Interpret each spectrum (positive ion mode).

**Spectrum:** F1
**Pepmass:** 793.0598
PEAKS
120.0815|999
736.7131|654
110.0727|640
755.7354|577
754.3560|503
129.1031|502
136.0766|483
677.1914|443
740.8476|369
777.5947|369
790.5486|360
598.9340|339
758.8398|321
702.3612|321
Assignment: Small ions: 136.0766 C8H10NO+, 129.1031 C6H13N2O+, 120.0815 C8H10N+. The spectrum may be mixed. tR 964 s. CE 15.

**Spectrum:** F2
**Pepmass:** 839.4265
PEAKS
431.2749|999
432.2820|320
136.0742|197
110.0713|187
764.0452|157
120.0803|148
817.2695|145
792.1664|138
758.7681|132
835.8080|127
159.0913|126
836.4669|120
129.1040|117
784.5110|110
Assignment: Small ions: 159.0913 C10H11N2+, 120.0803 C8H10N+. The spectrum may be mixed. tR 665 s. CE 15.

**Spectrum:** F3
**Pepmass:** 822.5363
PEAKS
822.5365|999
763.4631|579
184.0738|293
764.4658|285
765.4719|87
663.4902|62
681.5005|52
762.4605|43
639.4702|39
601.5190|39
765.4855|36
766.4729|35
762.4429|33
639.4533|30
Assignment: Tentative composition C44H82KNO8P+. This ion alone may not settle the call. tR 857 s. CE 15.

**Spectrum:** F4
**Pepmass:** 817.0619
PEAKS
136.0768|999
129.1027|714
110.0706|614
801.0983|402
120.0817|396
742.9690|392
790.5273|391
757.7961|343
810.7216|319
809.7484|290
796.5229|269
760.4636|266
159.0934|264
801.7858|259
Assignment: Small ions: 136.0768 C8H10NO+, 129.1027 C6H13N2O+, 120.0817 C8H10N+, 110.0706 C5H8N3+. The spectrum may be mixed. tR 960 s. CE 15.

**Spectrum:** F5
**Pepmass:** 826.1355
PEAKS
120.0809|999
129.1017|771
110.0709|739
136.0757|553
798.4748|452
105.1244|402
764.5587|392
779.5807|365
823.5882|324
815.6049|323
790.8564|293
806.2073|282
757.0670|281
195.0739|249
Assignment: Small ions: 120.0809 C8H10N+, 110.0709 C5H8N3+. The spectrum may be mixed. tR 957 s. CE 15.

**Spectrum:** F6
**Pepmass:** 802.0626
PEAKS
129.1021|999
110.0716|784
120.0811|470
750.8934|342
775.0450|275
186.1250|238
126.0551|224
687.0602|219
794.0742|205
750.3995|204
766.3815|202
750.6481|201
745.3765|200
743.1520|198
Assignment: Small ions: 120.0811 C8H10N+. The spectrum may be mixed. tR 614 s. CE 15.

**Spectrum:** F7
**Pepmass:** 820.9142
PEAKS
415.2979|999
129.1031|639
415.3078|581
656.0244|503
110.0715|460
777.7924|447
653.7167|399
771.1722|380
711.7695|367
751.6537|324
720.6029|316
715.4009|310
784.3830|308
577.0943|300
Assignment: Small ions: 129.1031 C6H13N2O+. The spectrum may be mixed. tR 674 s. CE 15.

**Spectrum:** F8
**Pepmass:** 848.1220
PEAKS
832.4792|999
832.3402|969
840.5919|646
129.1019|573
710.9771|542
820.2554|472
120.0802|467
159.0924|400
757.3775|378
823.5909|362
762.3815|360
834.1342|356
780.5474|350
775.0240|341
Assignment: Small ions: 120.0802 C8H10N+. The spectrum may be mixed. tR 686 s. CE 15.

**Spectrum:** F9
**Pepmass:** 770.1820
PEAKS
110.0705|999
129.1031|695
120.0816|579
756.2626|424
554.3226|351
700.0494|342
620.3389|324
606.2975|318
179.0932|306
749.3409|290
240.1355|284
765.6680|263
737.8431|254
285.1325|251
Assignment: Small ions: 129.1031 C6H13N2O+, 120.0816 C8H10N+. The spectrum may be mixed. tR 964 s. CE 15.

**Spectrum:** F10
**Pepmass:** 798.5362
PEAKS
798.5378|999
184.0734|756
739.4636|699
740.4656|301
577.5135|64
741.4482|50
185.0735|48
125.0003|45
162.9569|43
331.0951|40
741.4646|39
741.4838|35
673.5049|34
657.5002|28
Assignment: Tentatively the lipid PC 34:1 (C42H82NO8P, [M+K]+). This ion alone may not settle the call. (p = 0.68). tR 896 s. CE 15.
Annotated peaks: m/z 162.9569 C2H5KO4P+ | m/z 739.4636 C39H73KO8P+ (C3H9N lost) | m/z 741.4838 C39H75KO8P+ (C3H7N lost) | m/z 798.5378 C42H82KNO8P+ (precursor)

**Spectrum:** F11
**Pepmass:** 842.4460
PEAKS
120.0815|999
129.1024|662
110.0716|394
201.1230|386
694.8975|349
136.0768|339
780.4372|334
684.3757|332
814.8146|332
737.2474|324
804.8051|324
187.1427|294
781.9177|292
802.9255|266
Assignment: Small ions: 136.0768 C8H10NO+, 120.0815 C8H10N+. The spectrum may be mixed. tR 661 s. CE 15.

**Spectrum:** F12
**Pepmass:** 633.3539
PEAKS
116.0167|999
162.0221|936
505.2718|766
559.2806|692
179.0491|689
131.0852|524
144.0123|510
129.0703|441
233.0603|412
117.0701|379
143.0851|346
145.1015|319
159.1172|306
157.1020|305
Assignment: Small ions: 159.1172 C12H15+, 157.1020 C12H13+, 145.1015 C11H13+, 143.0851 C11H11+, 131.0852 C10H11+, 129.0703 C10H9+, 117.0701 C9H9+. Candidate ion formulas, none certain: C34H53N2O7S+ (94% of fragment height). tR 712 s. CE 15.

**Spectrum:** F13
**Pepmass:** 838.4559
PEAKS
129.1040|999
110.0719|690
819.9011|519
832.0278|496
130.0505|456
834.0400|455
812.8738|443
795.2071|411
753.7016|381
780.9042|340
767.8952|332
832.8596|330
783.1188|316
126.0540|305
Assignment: Small ions: 130.0505 C5H8NO3+. The spectrum may be mixed. tR 963 s. CE 15.

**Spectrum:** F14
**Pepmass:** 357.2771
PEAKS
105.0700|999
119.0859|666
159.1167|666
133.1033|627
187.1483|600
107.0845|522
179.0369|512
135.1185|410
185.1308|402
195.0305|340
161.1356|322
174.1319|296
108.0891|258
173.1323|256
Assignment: The ion is C24H37O2+. tR 659 s. CE 15.

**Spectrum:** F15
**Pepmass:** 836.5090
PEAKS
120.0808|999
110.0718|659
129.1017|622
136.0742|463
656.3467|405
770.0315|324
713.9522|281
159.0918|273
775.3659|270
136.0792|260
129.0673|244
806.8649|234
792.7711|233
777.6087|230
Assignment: Small ions: 159.0918 C10H11N2+, 120.0808 C8H10N+. The spectrum may be mixed. tR 648 s. CE 15.

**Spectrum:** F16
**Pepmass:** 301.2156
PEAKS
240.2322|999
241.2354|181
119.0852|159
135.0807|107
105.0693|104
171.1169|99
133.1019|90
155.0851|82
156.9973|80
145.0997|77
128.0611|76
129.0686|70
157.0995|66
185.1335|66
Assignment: Tentative composition C20H29O2+. Some main peaks are unassigned, so the spectrum may be mixed. tR 685 s. CE 15.

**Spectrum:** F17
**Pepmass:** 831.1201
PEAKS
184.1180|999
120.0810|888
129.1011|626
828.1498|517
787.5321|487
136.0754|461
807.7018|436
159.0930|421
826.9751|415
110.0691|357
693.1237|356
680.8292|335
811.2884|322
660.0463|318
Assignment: Small ions: 120.0810 C8H10N+. The spectrum may be mixed. tR 660 s. CE 15.

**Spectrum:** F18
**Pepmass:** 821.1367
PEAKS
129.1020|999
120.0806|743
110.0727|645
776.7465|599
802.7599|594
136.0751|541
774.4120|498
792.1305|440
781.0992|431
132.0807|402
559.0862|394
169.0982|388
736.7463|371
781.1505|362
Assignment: Small ions: 132.0807 C9H10N+, 120.0806 C8H10N+. The spectrum may be mixed. tR 665 s. CE 15.

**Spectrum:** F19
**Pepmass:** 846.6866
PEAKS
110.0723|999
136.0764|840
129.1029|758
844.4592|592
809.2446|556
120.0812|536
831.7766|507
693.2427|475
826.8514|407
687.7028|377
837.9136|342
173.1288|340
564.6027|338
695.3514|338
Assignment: Small ions: 136.0764 C8H10NO+, 129.1029 C6H13N2O+, 120.0812 C8H10N+. The spectrum may be mixed. tR 672 s. CE 15.

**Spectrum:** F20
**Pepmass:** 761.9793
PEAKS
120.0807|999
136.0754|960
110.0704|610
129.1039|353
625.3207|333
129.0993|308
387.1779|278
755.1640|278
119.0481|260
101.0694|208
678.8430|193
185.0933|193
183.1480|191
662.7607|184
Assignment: Small ions: 120.0807 C8H10N+. The spectrum may be mixed. tR 641 s. CE 15.

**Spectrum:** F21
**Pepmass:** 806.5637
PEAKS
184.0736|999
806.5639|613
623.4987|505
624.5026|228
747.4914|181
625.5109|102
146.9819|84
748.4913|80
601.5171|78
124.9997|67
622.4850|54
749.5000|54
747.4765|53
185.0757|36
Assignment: Precursor loses C3H9N to 747.4914. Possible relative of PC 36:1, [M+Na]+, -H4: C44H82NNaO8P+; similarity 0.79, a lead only. tR 937 s. CE 15.

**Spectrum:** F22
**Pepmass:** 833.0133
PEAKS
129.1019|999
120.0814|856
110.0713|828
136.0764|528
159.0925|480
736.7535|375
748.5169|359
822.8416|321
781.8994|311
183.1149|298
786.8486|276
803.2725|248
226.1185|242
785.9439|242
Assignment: Small ions: 136.0764 C8H10NO+, 120.0814 C8H10N+. The spectrum may be mixed. tR 644 s. CE 15.

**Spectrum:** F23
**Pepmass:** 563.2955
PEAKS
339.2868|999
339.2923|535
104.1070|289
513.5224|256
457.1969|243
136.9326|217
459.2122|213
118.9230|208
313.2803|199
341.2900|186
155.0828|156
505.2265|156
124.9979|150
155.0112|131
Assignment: Small ions: 104.1070 C5H14NO+. tR 950 s. CE 15.

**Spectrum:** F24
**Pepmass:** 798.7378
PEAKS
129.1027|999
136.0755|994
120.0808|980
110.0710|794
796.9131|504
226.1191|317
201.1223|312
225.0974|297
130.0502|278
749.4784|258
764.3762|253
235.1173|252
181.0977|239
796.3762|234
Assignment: Small ions: 130.0502 C5H8NO3+, 129.1027 C6H13N2O+, 120.0808 C8H10N+, 110.0710 C5H8N3+. The spectrum may be mixed. tR 618 s. CE 15.

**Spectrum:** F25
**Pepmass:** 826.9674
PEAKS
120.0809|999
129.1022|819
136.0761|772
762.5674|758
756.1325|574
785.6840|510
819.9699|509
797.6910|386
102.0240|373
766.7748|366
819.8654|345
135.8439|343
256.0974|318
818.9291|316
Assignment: Small ions: 136.0761 C8H10NO+, 120.0809 C8H10N+. The spectrum may be mixed. tR 961 s. CE 15.

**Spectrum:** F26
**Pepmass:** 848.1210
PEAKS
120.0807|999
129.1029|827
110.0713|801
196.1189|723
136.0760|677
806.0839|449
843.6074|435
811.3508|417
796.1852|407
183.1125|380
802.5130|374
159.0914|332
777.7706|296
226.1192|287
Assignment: Small ions: 159.0914 C10H11N2+, 129.1029 C6H13N2O+, 120.0807 C8H10N+. The spectrum may be mixed. tR 647 s. CE 15.

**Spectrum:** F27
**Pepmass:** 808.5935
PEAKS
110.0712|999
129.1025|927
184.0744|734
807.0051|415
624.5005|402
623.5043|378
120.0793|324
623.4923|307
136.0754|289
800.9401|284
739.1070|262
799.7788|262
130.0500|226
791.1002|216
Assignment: Small ions: 130.0500 C5H8NO3+. The spectrum may be mixed. tR 954 s. CE 15.

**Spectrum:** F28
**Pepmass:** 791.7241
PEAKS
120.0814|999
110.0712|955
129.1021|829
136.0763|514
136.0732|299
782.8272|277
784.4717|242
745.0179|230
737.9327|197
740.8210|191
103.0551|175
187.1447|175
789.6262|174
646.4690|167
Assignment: Small ions: 136.0763 C8H10NO+, 120.0814 C8H10N+, 103.0551 C8H7+. The spectrum may be mixed. tR 956 s. CE 15.

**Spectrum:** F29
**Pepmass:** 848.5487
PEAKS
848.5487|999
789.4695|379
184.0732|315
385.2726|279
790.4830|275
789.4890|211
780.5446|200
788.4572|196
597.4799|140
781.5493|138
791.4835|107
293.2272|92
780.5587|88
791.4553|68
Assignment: No confident match or formula. tR 848 s. CE 15.

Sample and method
Mass spectrometer: Waters SYNAPT G2-S
